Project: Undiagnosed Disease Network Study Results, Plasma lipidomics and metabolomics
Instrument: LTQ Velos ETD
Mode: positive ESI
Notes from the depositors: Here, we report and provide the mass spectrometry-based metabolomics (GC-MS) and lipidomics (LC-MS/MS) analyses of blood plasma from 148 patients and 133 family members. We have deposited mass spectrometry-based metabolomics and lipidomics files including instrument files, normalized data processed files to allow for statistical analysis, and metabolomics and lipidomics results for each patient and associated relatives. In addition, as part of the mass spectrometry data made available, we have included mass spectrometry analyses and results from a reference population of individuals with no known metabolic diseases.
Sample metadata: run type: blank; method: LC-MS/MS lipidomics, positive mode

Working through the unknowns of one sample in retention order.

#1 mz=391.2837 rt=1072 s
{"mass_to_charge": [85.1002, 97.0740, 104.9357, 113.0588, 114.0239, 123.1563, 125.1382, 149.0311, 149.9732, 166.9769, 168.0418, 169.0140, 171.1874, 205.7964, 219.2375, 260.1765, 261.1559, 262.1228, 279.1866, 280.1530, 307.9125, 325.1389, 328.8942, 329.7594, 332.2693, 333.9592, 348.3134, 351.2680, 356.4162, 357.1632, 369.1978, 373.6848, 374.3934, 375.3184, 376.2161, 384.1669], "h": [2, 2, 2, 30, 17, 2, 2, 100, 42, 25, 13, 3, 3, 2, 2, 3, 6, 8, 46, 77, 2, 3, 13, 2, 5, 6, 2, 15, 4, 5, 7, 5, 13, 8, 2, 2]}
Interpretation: Ion formula probably C24H39O4+. Much of the strong signal is not assigned to this ion.

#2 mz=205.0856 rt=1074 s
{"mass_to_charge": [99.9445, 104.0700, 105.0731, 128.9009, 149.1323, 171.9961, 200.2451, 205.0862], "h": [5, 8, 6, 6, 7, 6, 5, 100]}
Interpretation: Ion formula probably C12H13O3+. This scan alone may not settle the call.

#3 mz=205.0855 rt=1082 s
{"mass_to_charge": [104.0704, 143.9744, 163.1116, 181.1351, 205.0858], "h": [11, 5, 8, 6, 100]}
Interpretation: Ion formula probably C12H13O3+. This scan alone may not settle the call.

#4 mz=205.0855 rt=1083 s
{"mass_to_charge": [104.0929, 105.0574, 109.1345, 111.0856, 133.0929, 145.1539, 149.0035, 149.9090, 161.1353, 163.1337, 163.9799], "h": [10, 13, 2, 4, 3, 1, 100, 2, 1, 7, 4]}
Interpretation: Ion formula probably C12H13O3+. This scan alone may not settle the call. Much of the strong signal is not assigned to this ion.

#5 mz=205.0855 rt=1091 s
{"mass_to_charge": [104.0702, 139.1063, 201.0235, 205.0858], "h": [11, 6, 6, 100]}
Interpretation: Ion formula probably C12H13O3+. This scan alone may not settle the call.

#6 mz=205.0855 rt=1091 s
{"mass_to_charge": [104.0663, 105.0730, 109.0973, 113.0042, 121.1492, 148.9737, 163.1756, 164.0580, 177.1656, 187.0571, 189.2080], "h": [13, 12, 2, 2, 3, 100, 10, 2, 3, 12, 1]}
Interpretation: Ion formula probably C12H13O3+. This scan alone may not settle the call. Much of the strong signal is not assigned to this ion.

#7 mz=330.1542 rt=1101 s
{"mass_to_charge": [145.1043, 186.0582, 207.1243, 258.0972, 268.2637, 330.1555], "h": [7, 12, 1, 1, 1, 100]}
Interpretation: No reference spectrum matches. Candidate ion formulas, none certain: C16H28NO2S2+ 0.70. Top candidate: [M+H]+ of C16H27NO2S2. Assuming C16H28NO2S2+: main product ions: 258.0972 C12H20NOS2+, 207.1243 C10H23S2+, 186.0582 C8H12NO2S+, 145.1043 C8H17S+.

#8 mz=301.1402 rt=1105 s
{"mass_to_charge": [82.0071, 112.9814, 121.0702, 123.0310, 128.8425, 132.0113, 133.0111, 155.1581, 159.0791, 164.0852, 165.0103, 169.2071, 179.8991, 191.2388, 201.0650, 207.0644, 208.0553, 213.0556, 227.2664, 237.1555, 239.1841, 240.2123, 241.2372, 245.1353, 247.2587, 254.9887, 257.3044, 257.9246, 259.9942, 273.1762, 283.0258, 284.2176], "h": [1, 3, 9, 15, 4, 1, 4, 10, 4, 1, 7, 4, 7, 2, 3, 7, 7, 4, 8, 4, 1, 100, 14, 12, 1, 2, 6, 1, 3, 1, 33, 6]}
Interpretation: Ion formula C16H22NaO4+; adduct and structure open. Another ion of the same compound would help confirm this.

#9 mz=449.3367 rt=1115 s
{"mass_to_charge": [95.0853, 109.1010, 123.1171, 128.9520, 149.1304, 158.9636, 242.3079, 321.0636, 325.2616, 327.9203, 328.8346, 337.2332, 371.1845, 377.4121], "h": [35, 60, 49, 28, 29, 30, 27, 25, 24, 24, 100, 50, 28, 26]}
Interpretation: Ion formula probably C26H45N2O4+. This scan alone may not settle the call.

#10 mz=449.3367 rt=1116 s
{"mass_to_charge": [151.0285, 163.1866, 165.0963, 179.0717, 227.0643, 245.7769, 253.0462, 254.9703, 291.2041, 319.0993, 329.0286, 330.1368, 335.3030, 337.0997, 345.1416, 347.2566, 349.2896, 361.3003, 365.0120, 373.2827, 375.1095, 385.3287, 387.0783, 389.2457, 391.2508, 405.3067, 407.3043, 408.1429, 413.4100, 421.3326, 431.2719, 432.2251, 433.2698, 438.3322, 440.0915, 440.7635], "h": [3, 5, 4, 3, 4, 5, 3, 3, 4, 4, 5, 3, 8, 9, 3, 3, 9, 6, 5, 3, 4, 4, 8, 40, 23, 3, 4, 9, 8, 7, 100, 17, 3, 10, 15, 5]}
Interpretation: Ion formula probably C26H45N2O4+. This scan alone may not settle the call. Much of the strong signal is not assigned to this ion.

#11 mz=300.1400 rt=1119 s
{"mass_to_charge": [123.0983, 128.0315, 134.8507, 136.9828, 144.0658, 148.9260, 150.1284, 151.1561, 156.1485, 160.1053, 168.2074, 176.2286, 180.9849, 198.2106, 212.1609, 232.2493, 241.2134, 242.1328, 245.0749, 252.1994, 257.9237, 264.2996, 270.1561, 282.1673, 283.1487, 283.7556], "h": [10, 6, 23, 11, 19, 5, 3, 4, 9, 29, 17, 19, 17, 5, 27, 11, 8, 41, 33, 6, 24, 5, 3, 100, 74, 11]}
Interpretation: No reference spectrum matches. No formula scored well. Fragments with one fitting formula: 144.0658 C6H10NO3+.

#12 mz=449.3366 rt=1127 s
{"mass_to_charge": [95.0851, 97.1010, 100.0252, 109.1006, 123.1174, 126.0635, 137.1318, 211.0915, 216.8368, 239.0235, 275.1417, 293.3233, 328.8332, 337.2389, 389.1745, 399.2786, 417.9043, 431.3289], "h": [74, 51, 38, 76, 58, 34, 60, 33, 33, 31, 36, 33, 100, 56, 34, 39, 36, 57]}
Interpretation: Ion formula probably C26H45N2O4+. This scan alone may not settle the call. Confidence 0.76.
Annotated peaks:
  431.3289 = C26H43N2O3+ (loss of H2O)
  399.2786 = C25H37NO3+•
  337.2389 = C20H33O4+
  137.1318 = C10H17+
  123.1174 = C9H15+
  109.1006 = C8H13+
  97.1010 = C7H13+
  95.0851 = C7H11+

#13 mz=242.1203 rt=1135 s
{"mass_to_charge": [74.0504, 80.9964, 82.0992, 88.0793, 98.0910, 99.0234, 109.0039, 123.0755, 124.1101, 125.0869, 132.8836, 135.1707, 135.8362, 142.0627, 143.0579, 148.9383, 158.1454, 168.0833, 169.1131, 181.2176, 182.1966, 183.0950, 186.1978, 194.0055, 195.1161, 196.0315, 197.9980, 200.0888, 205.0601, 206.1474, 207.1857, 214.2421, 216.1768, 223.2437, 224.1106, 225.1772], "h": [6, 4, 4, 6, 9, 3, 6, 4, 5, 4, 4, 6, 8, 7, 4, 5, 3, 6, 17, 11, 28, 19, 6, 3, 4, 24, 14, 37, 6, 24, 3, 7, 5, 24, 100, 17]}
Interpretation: Likely formula C12H19NO2S ([M+H]+, ion C12H20NO2S+). Much of the strong signal is not assigned to this ion.

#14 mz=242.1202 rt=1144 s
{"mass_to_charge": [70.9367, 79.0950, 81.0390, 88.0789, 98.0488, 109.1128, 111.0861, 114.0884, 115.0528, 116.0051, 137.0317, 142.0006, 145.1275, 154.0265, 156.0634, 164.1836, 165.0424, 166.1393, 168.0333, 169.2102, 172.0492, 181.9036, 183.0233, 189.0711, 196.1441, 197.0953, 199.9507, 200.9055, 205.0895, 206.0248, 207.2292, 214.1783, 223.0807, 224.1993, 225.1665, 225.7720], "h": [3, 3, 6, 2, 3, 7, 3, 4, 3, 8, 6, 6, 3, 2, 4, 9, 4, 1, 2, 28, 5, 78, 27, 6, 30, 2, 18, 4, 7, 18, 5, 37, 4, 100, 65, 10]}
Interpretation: Ion formula probably C12H20NO2S+. This scan alone may not settle the call. Much of the strong signal is not assigned to this ion.

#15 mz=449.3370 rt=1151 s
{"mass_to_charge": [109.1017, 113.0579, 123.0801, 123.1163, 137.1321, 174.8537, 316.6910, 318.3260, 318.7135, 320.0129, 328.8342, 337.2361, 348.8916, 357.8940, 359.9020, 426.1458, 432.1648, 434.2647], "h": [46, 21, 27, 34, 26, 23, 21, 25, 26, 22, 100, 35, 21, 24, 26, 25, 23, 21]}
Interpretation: Ion formula probably C26H45N2O4+. This scan alone may not settle the call.
